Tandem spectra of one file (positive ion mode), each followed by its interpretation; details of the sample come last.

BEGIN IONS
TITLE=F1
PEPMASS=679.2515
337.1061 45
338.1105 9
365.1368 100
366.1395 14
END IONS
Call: Ranked ion formulas (unconfirmed): C40H39O10+ (95% of fragment height). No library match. RT = 9.7 min

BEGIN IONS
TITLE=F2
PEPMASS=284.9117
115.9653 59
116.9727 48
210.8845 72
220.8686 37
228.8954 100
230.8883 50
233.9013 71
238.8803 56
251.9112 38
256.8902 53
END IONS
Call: Likely inorganic or metal-containing ion. RT = 10.4 min

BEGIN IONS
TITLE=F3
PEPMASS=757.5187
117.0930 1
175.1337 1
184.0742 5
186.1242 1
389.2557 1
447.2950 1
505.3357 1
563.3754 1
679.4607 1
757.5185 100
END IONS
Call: Ion formula probably C42H75N2NaO6P+. This ion alone may not settle the call. RT = 9.5 min

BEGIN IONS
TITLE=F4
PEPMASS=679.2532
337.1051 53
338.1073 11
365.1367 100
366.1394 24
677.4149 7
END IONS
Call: Ranked ion formulas (unconfirmed): C40H39O10+ (91% of fragment height). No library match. RT = 10.2 min

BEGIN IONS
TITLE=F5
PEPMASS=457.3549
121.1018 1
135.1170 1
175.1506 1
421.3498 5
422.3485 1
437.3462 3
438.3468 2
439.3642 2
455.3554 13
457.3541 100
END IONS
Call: Ion formula probably C30H47O3+. The selected precursor is its M+2 isotope peak. RT = 8.1 min

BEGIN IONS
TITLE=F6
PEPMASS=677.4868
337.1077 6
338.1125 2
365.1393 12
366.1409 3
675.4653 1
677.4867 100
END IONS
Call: Ion formula probably C34H70NaO11+. This ion alone may not settle the call. RT = 7.8 min

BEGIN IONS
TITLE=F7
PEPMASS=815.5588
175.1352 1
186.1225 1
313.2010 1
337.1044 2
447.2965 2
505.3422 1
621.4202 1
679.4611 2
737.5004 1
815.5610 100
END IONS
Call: Ion formula probably C46H81NaO8P+. This ion alone may not settle the call. RT = 9.8 min

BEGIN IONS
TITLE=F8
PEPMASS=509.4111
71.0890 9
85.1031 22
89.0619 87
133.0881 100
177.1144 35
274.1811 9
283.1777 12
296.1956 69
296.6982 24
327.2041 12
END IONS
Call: Ion formula probably C27H57O8+. This scan alone may not settle the call. Much of the strong signal is not assigned to this ion. RT = 7.5 min

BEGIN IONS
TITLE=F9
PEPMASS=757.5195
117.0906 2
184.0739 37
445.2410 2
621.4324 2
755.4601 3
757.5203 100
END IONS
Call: Ion formula probably C42H75N2NaO6P+. This ion alone may not settle the call. RT = 9.3 min

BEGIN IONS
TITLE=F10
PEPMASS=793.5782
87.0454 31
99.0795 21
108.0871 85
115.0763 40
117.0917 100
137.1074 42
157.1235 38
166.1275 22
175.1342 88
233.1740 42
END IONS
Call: Low-mass fragments fit 87.0454 C4H7O2+. No confident formula. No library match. RT = 9.8 min

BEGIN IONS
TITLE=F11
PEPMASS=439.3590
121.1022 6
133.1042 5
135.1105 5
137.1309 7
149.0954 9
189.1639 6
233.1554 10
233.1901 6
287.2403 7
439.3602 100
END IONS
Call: Ion C30H47O2+, likely [M+H]+ of C30H46O2; structure open. Class: Prenol lipids. This scan alone may not settle the call. RT = 9.1 min.
Chance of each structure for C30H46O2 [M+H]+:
CC1(CO)CCC2(C)CCC3(C)C(=CC(=O)C4C5(C)CC=CC(C)(C)C5CCC43C)C2C1 0.06
CC1CCC2(C)CCC3(C)C(=CC(=O)C4C5(C)CCC(=O)C(C)(C)C5CCC43C)C2C1C 0.05
Olean-12-ene-3,11-dione, CC1(C)CCC2(C)CCC3(C)C(=CC(=O)C4C5(C)CCC(=O)C(C)(C)C5CCC43C)C2C1 0.05
something else 0.84

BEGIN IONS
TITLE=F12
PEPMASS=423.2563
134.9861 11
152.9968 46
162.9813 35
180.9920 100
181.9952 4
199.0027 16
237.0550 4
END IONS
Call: Tentatively dibutyl 2-dibutoxyphosphorylbutanedioate, CCCCOC(=O)CC(C(=O)OCCCC)P(=O)(OCCCC)OCCCC (C20H39O7P, [M+H]+). This scan alone may not settle the call. RT = 7.5 min.
Chance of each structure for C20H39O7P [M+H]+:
dibutyl 2-dibutoxyphosphorylbutanedioate, CCCCOC(=O)CC(C(=O)OCCCC)P(=O)(OCCCC)OCCCC 0.52
something else 0.48

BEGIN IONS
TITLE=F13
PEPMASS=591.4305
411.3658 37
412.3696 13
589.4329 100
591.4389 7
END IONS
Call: Precursor loses C6H12O6 to 411.3658. Ion formula C35H59O7+; adduct and structure open. This scan alone may not settle the call. Much of the strong signal is not assigned to this ion. RT = 8.0 min

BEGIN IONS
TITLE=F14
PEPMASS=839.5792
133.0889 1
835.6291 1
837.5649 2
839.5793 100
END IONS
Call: Ion formula probably C41H84NaO15+. This scan alone may not settle the call. RT = 7.3 min

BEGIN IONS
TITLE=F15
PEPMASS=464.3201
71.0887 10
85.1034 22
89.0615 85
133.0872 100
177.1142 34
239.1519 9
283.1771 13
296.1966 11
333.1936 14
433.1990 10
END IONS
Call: Low-mass fragments fit 89.0615 C4H9O2+. No confident formula. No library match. RT = 7.4 min

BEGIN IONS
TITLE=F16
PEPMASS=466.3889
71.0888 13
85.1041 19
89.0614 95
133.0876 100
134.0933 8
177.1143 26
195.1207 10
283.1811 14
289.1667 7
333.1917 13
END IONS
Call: Low-mass fragments fit 89.0614 C4H9O2+. No confident formula. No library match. RT = 7.4 min

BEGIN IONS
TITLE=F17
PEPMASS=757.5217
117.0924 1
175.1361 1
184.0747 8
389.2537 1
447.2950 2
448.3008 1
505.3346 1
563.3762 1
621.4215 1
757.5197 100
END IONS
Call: Ion formula probably C42H75N2NaO6P+. This ion alone may not settle the call. RT = 9.4 min

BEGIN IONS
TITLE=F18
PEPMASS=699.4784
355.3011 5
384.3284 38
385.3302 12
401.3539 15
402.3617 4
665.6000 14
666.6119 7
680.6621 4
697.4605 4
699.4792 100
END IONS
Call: Tentatively the lipid PC 30:4 (C38H68NO8P, [M+H]+). The selected precursor is its M+1 isotope peak. RT = 9.1 min

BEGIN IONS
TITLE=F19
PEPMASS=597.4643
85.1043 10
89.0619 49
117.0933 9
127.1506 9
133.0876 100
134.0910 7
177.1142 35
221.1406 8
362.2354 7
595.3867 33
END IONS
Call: Ion C31H65O10+, likely [M+H]+ of C31H64O10; structure open. This scan alone may not settle the call. RT = 7.3 min.
Chance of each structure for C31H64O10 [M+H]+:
CCCCCCCCCCCCCOCCOCCOCCOCCOCCOCCOCCOCCOCCO 0.19
CC(C)CCCCCCCCCCOCCOCCOCCOCCOCCOCCOCCOCCOCCO 0.03
something else 0.78

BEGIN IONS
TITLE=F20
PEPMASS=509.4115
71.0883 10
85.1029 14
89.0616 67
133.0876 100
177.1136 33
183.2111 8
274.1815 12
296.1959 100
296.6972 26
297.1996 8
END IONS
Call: Ion C27H57O8+, likely [M+H]+ of C27H56O8; structure open. This scan alone may not settle the call. RT = 7.5 min.
Chance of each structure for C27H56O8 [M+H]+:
CCCCCCCCCCCCCOCCOCCOCCOCCOCCOCCOCCO 0.09
CC(C)CCCCCCCCCCOCCOCCOCCOCCOCCOCCOCCO 0.07
something else 0.84

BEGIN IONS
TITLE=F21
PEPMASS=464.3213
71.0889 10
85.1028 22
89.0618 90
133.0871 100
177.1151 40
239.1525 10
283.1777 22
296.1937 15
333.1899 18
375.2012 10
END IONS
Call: Low-mass fragments fit 85.1028 C6H13+. No confident formula. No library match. RT = 7.3 min

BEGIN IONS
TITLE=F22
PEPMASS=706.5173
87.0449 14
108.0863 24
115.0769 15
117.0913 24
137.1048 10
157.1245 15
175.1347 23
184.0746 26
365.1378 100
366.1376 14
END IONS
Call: Ion formula probably C41H73NO6P+. This ion alone may not settle the call. RT = 9.2 min

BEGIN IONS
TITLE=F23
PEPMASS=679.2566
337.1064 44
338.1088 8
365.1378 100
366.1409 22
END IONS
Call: Ranked ion formulas (unconfirmed): C33H43O15+ (88% of fragment height); C31H44NaO15+ (88% of fragment height). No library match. RT = 8.6 min

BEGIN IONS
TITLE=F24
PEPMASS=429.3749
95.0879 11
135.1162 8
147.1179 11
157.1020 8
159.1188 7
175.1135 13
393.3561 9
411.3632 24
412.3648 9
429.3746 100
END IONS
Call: Precursor loses H2O to 411.3632, 2 H2O to 393.3561. Assigned ions: 411.3632 C29H47O+, 393.3561 C29H45+, 175.1135 C12H15O+, 157.1020 C12H13+, 147.1179 C11H15+, 135.1162 C10H15+. Ion C29H49O2+, likely [M+H]+ of C29H48O2; structure open. Class: Steroids and steroid derivatives. RT = 9.4 min.
Chance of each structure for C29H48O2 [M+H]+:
CCC(CCC(C)C1CCC2C3C(=O)C=C4CC(O)CCC4(C)C3CCC12C)C(C)C 0.31
Stigmastane-3,6-dione, CCC(CCC(C)C1CCC2C3CC(=O)C4CC(=O)CCC4(C)C3CCC12C)C(C)C 0.07
CCC(CCC(C)C1CCC2C3CCC45OC4C(=O)CCC5(C)C3CCC12C)C(C)C 0.05
CCC(CCC(C)C1CCC2C3CCC4=CC(=O)C(O)CC4(C)C3CCC12C)C(C)C 0.04
something else 0.53

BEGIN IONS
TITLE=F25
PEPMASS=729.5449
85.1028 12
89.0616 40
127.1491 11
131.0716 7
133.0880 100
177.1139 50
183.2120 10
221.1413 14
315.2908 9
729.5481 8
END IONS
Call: Ion formula probably C37H77O13+. This ion alone may not settle the call. RT = 7.3 min

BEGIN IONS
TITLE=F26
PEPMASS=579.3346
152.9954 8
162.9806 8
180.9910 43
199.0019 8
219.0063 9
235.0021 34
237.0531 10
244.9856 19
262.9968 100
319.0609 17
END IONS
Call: Ion formula probably C28H52O10P+. This scan alone may not settle the call. RT = 8.2 min

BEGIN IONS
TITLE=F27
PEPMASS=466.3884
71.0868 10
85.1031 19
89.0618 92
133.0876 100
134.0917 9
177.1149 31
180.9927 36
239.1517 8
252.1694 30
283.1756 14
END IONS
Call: Low-mass fragments fit 89.0618 C4H9O2+, 85.1031 C6H13+, 71.0868 C5H11+. No confident formula. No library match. RT = 7.5 min

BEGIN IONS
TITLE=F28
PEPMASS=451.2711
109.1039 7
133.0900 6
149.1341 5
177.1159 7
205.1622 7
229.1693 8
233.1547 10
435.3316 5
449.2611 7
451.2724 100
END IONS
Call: Ion formula probably C23H40NaO7+. This ion alone may not settle the call. RT = 7.9 min

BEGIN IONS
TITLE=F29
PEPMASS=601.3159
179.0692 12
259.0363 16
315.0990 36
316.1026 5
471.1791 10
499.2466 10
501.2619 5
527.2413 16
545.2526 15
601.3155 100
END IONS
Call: Precursor loses C4H8 to 545.2526. Ion C28H51NaO10P+, likely [M+Na]+ of C28H51O10P; structure open. This scan alone may not settle the call. RT = 8.2 min

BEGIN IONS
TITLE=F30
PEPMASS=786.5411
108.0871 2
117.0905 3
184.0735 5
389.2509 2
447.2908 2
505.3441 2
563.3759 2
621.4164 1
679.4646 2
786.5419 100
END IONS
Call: Ion formula probably C44H78NNaO7P+. This ion alone may not settle the call. RT = 9.6 min

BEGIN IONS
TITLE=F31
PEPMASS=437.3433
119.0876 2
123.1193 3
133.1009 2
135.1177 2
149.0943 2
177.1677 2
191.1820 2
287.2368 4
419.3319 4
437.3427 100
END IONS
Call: Precursor loses H2O to 419.3319. Fragments: 419.3319 C30H43O+, 287.2368 C20H31O+, 135.1177 C10H15+, 133.1009 C10H13+. Ion formula probably C30H45O2+. RT = 8.9 min

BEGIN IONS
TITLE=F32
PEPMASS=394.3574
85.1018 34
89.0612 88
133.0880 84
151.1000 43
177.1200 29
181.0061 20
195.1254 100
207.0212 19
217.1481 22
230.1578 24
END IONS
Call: Ion formula C21H48NO5+; adduct and structure open. This scan alone may not settle the call. RT = 7.5 min

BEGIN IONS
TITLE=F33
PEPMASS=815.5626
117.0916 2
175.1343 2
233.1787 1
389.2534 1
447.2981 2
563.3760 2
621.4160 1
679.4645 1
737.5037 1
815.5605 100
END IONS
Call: Ion formula probably C46H81NaO8P+. This ion alone may not settle the call. RT = 9.8 min

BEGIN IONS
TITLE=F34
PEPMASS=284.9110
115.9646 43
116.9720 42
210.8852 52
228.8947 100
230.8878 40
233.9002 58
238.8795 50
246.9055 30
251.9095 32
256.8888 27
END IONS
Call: Likely inorganic or metal-containing ion. RT = 10.5 min

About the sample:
Organism or sample type: Homo sapiens
Mass spectrometer: maXis
Study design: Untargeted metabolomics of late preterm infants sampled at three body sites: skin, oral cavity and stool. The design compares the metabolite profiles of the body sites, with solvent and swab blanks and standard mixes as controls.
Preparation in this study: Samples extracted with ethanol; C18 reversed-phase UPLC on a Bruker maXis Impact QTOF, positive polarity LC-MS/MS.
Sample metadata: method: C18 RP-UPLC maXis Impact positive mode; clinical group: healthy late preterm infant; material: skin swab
